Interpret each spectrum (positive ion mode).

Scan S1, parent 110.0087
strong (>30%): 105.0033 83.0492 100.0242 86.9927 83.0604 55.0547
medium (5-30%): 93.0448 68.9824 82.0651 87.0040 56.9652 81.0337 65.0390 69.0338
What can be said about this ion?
Reads as magnesium adduct ion (MgC3H4NO2+). RT = 0.4 min

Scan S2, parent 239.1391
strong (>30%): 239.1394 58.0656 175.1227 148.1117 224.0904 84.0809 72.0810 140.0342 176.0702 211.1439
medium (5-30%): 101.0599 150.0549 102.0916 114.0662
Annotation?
Best ion formula, uncertain: C12H19N2O3+. This scan alone may not settle the call. RT = 0.4 min.
Fragment ions: 239.1394 precursor; 211.1439 C11H19N2O2+ (CO lost); 176.0702 C10H10NO2+ (C2H9NO lost); 175.1227 C11H15N2+ (CH2O2 + H2O lost); 150.0549 C8H8NO2+ (C4H11NO lost); 148.1117 C10H14N+ (C2H5NO3 lost); 140.0342 C6H6NO3+ (C6H13N lost); 102.0916 C5H12NO+; 101.0599 C5H9O2+; 84.0809 C5H10N+; 72.0810 C4H10N+; 58.0656 C3H8N+

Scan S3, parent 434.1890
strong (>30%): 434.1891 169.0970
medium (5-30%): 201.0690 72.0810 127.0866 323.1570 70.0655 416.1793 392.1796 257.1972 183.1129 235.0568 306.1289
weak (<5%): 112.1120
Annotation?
Ion C17H32N5O4S2+, likely [M+H]+ of C17H31N5O4S2; structure open. Likely class: Carboxylic acids and derivatives. RT = 0.4 min.
Fragment ions: 434.1891 precursor; 416.1793 C17H30N5O3S2+ (H2O lost); 323.1570 C12H27N4O2S2+; 257.1972 C12H25N4O2+; 183.1129 C9H15N2O2+; 169.0970 C8H13N2O2+; 127.0866 C6H11N2O+; 112.1120 C7H14N+; 72.0810 C4H10N+; 70.0655 C4H8N+

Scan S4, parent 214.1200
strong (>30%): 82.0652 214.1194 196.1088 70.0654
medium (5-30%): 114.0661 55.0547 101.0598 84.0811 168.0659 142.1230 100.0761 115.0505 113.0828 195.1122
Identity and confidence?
Ion C9H16N3O3+, likely [M+H]+ of C9H15N3O3; structure open. RT = 0.4 min.
Fragment ions: 214.1194 precursor; 196.1088 C9H14N3O2+ (H2O lost); 168.0659 C8H10NO3+ (CH6N2 lost); 142.1230 C8H16NO+ (CN2O2 lost); 115.0505 C4H7N2O2+ (C5H9NO lost); 114.0661 C4H8N3O+; 101.0598 C5H9O2+; 100.0761 C5H10NO+; 84.0811 C5H10N+; 82.0652 C5H8N+; 70.0654 C4H8N+; 55.0547 C4H7+

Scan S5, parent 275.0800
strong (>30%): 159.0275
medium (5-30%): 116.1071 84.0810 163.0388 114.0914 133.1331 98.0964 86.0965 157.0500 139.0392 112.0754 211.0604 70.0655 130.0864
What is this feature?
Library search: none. Formula candidates: C9H15N4O4S+, score 0.12. Small ions: 139.0392 C7H7O3+, 130.0864 C6H12NO2+, 116.1071 C6H14NO+, 114.0914 C6H12NO+, 112.0754 C6H10NO+, 98.0964 C6H12N+, 86.0965 C5H12N+, 84.0810 C5H10N+, 70.0655 C4H8N+. RT = 0.4 min

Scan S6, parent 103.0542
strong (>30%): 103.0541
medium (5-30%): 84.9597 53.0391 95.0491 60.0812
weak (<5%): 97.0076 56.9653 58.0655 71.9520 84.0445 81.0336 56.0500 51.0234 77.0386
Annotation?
The ion is C8H7+. This scan alone may not settle the call. RT = 0.5 min

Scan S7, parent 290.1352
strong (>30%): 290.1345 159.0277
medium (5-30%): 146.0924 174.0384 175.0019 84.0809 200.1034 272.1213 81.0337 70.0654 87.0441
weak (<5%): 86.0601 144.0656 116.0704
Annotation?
Best ion formula, uncertain: C11H20N3O6+. This scan alone may not settle the call. RT = 0.4 min.
Fragment ions: 290.1345 precursor; 200.1034 C8H14N3O3+ (C3H6O3 lost); 159.0277 C4H5N3O4+•; 146.0924 C5H12N3O2+; 144.0656 C6H10NO3+; 116.0704 C5H10NO2+; 87.0441 C4H7O2+; 86.0601 C4H8NO+; 84.0809 C5H10N+; 81.0337 C5H5O+; 70.0654 C4H8N+

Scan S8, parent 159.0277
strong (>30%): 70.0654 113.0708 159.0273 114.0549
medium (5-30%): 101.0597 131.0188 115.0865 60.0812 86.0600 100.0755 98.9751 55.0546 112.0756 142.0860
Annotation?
Best ion formula, uncertain: C5H4N4NaO+. May be an in-source fragment. Some main peaks are unassigned, so the spectrum may be mixed. RT = 0.3 min

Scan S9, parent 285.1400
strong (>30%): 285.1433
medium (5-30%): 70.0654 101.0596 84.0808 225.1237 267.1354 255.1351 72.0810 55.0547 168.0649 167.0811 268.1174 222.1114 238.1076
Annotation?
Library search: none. No formula scored well. Small ions: 101.0596 C5H9O2+, 84.0808 C5H10N+, 72.0810 C4H10N+, 70.0654 C4H8N+, 55.0547 C4H7+. RT = 0.4 min

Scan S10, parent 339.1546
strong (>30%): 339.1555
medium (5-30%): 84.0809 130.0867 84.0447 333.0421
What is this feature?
Ion C16H23N2O6+, likely [M+H]+ of C16H22N2O6; structure open. RT = 0.5 min.
Fragment ions: 339.1555 precursor; 130.0867 C6H12NO2+; 84.0809 C5H10N+; 84.0447 C4H6NO+
Chance of each structure for C16H22N2O6 [M+H]+: 30% Nicotine glucuronide, CN1CCCC1c1ccc[n+](C2OC(C(=O)[O-])C(O)C(O)C2O)c1; 70% something else

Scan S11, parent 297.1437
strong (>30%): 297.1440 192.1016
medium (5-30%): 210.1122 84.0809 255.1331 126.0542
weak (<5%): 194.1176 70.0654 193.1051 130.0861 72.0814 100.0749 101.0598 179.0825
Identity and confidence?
Ion C14H21N2O5+, likely [M+H]+ of C14H20N2O5; structure open. This scan alone may not settle the call. RT = 0.5 min.
Fragment ions: 297.1440 precursor; 255.1331 C12H19N2O4+ (C2H2O lost); 210.1122 C11H16NO3+ (C3H5NO2 lost); 194.1176 C11H16NO2+; 192.1016 C11H14NO2+; 130.0861 C6H12NO2+; 126.0542 C6H8NO2+; 101.0598 C5H9O2+; 100.0749 C5H10NO+; 84.0809 C5H10N+; 72.0814 C4H10N+; 70.0654 C4H8N+
Chance of each structure for C14H20N2O5 [M+H]+: 6% CC(=O)NC(CCCCn1cc(O)c(=O)cc1C)C(=O)O (in silico); 4% CC(=O)NC(CCCCn1ccc(=O)c(O)c1C)C(=O)O (in silico); 3% CC(=O)NC(CCCCNCC(=O)c1ccco1)C(=O)O (in silico); 87% something else

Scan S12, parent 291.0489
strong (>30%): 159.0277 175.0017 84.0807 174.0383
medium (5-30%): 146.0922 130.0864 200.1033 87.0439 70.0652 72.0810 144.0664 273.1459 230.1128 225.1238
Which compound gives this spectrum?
[M+K]+ of C10H12N4O4; best candidate, uncertain: Deoxyinosine, O=c1[nH]cnc2c1ncn2C1CC(O)C(CO)O1. RT = 0.4 min.
Fragment ions: 174.0383 C4H6N4O4+•; 144.0664 C6H10NO3+; 87.0439 C4H7O2+; 84.0807 C5H10N+; 72.0810 C4H10N+; 70.0652 C4H8N+
Chance of each structure for C10H12N4O4 [M+K]+: 60% Deoxyinosine, O=c1[nH]cnc2c1ncn2C1CC(O)C(CO)O1; 40% something else

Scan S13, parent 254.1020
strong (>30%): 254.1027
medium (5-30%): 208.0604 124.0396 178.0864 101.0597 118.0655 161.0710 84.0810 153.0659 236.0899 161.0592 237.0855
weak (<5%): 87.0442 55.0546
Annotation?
Best ion formula, uncertain: C12H16NO5+. RT = 0.4 min.
Fragment ions: 254.1027 precursor; 208.0604 C10H10NO4+ (C2H6O lost); 178.0864 C10H12NO2+ (C2H4O3 lost); 161.0592 C10H9O2+ (C2H7NO3 lost); 124.0396 C6H6NO2+; 118.0655 C8H8N+; 101.0597 C5H9O2+; 87.0442 C4H7O2+; 84.0810 C5H10N+; 55.0546 C4H7+

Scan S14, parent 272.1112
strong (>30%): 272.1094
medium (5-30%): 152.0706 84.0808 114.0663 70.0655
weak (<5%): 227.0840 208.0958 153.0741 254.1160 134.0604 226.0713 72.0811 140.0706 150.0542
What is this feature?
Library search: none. Formula candidates: C6H19N5O5P+, score 0.20. Losses from the precursor: CH2O2 + H2O to 208.0958. Small ions: 152.0706 C8H10NO2+, 140.0706 C7H10NO2+, 114.0663 C4H8N3O+, 84.0808 C5H10N+, 72.0811 C4H10N+, 70.0655 C4H8N+. RT = 0.4 min

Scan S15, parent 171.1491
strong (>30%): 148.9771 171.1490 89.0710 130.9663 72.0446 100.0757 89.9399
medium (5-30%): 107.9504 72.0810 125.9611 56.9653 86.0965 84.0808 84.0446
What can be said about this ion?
Best ion formula, uncertain: C9H19N2O+. RT = 0.5 min

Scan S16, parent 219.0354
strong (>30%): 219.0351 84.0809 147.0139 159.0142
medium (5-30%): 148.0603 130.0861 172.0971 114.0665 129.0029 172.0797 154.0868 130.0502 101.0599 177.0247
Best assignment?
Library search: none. No formula scored well. Losses from the precursor: C2H2O to 177.0247, C2H4O2 to 159.0142. Small ions: 148.0603 C5H10NO4+. RT = 0.3 min

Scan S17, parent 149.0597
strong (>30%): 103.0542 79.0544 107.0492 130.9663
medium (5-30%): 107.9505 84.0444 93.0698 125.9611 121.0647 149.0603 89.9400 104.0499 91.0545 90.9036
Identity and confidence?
Ion C9H9O2+, likely [M+H]+ of C9H8O2; structure open. RT = 0.5 min.
Fragment ions: 149.0603 precursor; 121.0647 C8H9O+ (CO lost); 107.0492 C7H7O+ (C2H2O lost); 103.0542 C8H7+ (CH2O2 lost); 93.0698 C7H9+ (C2O2 lost); 91.0545 C7H7+ (C2H2O2 lost); 79.0544 C6H7+ (C3H2O2 lost)

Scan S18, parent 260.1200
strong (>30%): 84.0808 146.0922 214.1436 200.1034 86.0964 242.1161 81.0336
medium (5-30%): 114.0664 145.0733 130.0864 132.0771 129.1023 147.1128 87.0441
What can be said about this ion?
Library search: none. No formula scored well. Small ions: 147.1128 C6H15N2O2+, 146.0922 C5H12N3O2+, 130.0864 C6H12NO2+, 129.1023 C6H13N2O+, 87.0441 C4H7O2+. RT = 0.4 min

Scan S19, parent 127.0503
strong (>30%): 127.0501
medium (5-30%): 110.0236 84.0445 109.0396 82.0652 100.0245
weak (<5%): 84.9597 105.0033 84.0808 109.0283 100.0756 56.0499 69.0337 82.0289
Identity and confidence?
Likely Thymine, Cc1cnc(O)nc1O (C5H6N2O2, [M+H]+). RT = 0.5 min.
Fragment ions: 127.0501 precursor; 110.0236 C5H4NO2+ (NH3 lost); 109.0396 C5H5N2O+ (H2O lost); 84.0445 C4H6NO+ (HNCO lost); 82.0289 C4H4NO+ (CH3NO lost); 69.0337 C4H5O+ (CH2N2O lost); 56.0499 C3H6N+ (C2HNO2 lost)
Chance of each structure for C5H6N2O2 [M+H]+: 88% Thymine, Cc1cnc(O)nc1O; 12% something else

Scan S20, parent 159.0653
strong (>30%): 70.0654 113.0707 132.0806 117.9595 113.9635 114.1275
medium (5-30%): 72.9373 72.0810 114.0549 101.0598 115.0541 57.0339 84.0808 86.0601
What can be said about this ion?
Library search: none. No formula scored well. Small ions: 114.0549 C5H8NO2+, 113.0707 C5H9N2O+, 101.0598 C5H9O2+, 86.0601 C4H8NO+, 57.0339 C3H5O+. RT = 0.5 min

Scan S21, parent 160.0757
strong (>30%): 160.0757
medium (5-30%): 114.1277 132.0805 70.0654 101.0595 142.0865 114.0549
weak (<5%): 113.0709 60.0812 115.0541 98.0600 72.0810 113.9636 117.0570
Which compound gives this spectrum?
Ion C10H10NO+, likely [M+H]+ of C10H9NO; structure open. RT = 0.4 min

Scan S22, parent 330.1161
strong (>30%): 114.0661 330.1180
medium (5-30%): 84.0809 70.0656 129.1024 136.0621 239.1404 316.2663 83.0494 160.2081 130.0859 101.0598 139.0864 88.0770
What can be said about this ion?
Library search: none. No formula scored well. Small ions: 139.0864 C7H11N2O+, 130.0859 C6H12NO2+, 129.1024 C6H13N2O+, 114.0661 C4H8N3O+, 101.0598 C5H9O2+, 84.0809 C5H10N+, 83.0494 C5H7O+, 70.0656 C4H8N+. RT = 0.3 min

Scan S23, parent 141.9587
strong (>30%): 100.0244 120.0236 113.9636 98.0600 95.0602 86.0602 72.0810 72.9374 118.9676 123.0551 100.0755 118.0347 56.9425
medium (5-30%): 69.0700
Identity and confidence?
Reads as iron adduct ion (FeC3H4NO2+). This scan alone may not settle the call. RT = 0.4 min

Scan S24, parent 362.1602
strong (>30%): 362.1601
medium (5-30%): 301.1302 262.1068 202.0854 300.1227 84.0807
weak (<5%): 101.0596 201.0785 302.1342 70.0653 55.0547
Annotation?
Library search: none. Formula candidates: C19H24NO6+, score 0.68. If C19H24NO6+: peaks explained: 300.1227 C17H18NO4+, 262.1068 C14H16NO4+, 202.0854 C12H12NO2+, 101.0596 C5H9O2+, 55.0547 C4H7+. RT = 0.5 min

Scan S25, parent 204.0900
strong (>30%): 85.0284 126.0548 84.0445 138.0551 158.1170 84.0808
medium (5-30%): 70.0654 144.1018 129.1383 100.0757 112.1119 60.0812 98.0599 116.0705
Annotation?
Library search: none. No formula scored well. Small ions: 138.0551 C7H8NO2+, 112.1119 C7H14N+, 100.0757 C5H10NO+, 98.0599 C5H8NO+, 84.0808 C5H10N+, 84.0445 C4H6NO+, 70.0654 C4H8N+, 60.0812 C3H10N+. RT = 0.4 min

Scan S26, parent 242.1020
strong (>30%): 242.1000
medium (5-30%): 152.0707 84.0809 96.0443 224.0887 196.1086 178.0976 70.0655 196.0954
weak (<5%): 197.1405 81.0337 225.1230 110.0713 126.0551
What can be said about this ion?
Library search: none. Formula candidates: C11H16NO5+, score 0.93. Top candidate: [M+H]+ of C11H15NO5. If C11H16NO5+: peaks explained: 152.0707 C8H10NO2+, 126.0551 C6H8NO2+, 96.0443 C5H6NO+, 84.0809 C5H10N+, 81.0337 C5H5O+, 70.0655 C4H8N+. Losses from the precursor: C6H10O4 to 96.0443. RT = 0.4 min

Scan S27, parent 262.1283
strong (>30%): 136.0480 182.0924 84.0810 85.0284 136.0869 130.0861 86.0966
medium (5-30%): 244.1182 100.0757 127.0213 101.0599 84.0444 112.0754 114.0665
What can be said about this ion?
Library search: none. No formula scored well. Losses from the precursor: H2O to 244.1182, C5H8O4 to 130.0861, C6H10O5 to 100.0757, C6H8O6 to 86.0966. Small ions: 136.0869 C7H10N3+, 130.0861 C6H12NO2+, 114.0665 C4H8N3O+, 112.0754 C6H10NO+, 101.0599 C5H9O2+, 100.0757 C5H10NO+, 86.0966 C5H12N+, 85.0284 C4H5O2+, 84.0810 C5H10N+, 84.0444 C4H6NO+. RT = 0.4 min

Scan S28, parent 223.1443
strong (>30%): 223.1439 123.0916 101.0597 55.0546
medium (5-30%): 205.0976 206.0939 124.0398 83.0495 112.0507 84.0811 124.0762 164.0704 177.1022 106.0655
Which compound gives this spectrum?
Best ion formula, uncertain: C12H19N2O2+. RT = 0.4 min.
Fragment ions: 223.1439 precursor; 177.1022 C10H13N2O+ (C2H6O lost); 164.0704 C9H10NO2+ (C3H9N lost); 124.0762 C7H10NO+ (C5H9NO lost); 124.0398 C6H6NO2+ (C6H13N lost); 123.0916 C7H11N2+; 106.0655 C7H8N+; 101.0597 C5H9O2+; 84.0811 C5H10N+; 83.0495 C5H7O+; 55.0546 C4H7+

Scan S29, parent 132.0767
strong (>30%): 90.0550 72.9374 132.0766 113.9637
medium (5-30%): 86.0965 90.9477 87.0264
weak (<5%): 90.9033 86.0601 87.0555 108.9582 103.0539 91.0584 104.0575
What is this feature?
Likely Creatine, CN(CC(=O)O)C(=N)N (C4H9N3O2, [M+H]+). Some main peaks are unassigned, so the spectrum may be mixed. RT = 0.5 min

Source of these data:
Organism: Rattus norvegicus
Mass spectrometer: Q Exactive
Method: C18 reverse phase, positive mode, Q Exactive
Extract: 50% MeOH
Setting: site MI
Material: cecum
Project: CMI - SEED - Cecum Metabolomics
